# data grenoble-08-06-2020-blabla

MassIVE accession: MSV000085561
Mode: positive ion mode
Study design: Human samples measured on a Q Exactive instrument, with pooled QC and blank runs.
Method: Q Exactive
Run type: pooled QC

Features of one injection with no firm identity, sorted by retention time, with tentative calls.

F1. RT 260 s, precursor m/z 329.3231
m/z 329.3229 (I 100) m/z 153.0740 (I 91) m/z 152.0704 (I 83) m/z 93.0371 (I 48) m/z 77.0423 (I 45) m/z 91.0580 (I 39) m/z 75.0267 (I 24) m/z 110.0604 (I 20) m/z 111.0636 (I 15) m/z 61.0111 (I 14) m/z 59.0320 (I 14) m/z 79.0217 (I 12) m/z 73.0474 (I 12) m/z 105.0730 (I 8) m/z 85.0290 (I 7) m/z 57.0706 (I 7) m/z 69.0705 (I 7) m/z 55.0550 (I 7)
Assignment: Low-mass fragments fit 110.0604 C6H8NO+, 85.0290 C4H5O2+, 69.0705 C5H9+. No formula scored well. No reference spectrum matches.

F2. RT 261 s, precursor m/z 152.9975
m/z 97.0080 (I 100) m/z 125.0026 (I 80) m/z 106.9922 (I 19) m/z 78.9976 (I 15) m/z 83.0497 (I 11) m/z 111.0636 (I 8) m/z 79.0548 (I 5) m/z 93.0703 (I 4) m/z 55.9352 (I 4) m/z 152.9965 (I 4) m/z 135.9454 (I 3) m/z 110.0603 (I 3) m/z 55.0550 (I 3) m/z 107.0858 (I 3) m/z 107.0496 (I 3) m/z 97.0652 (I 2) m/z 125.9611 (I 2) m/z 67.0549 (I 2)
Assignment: Likely metal adduct ion.

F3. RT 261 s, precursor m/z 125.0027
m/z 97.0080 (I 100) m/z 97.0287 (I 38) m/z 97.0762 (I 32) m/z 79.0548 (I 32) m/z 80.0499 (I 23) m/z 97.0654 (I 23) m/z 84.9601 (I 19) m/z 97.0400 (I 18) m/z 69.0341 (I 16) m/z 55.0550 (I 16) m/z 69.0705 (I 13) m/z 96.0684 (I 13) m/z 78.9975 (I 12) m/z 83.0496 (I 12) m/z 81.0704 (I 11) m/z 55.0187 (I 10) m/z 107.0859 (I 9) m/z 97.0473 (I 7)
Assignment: Neutral losses: CO to 97.0080, CH2O2 to 78.9975. No formula scored well. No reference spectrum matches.
